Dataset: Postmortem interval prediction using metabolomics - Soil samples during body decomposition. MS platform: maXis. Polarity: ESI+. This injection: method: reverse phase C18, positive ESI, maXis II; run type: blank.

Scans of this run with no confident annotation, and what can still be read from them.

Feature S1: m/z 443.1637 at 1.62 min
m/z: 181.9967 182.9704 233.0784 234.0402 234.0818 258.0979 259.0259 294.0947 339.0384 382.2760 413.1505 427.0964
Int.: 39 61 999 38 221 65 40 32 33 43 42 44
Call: Ion formula probably C22H28NaO8+. This ion alone may not settle the call.

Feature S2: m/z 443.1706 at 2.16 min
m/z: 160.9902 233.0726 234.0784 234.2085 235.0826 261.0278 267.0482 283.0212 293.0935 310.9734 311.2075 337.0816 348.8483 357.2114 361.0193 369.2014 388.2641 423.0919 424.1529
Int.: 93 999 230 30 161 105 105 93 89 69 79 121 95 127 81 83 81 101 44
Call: Ion formula probably C22H28NaO8+. This ion alone may not settle the call. Some main peaks are unassigned, so the spectrum may be mixed.

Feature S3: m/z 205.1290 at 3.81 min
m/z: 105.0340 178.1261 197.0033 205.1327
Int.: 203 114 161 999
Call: Ion formula probably C10H18N2NaO+. This ion alone may not settle the call.

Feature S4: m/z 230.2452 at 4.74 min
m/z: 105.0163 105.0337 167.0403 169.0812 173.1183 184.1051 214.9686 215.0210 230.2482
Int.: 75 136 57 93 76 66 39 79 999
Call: Ion formula probably C14H32NO+. This scan alone may not settle the call.

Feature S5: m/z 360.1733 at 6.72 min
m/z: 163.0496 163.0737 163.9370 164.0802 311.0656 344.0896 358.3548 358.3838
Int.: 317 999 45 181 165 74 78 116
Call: Ranked ion formulas (unconfirmed): C19H26N3O2S+ 0.14.

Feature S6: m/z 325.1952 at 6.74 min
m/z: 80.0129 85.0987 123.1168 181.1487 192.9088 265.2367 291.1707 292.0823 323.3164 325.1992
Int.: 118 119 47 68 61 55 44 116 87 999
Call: Composition C16H30NaO5+; not identified further. This ion alone may not settle the call.
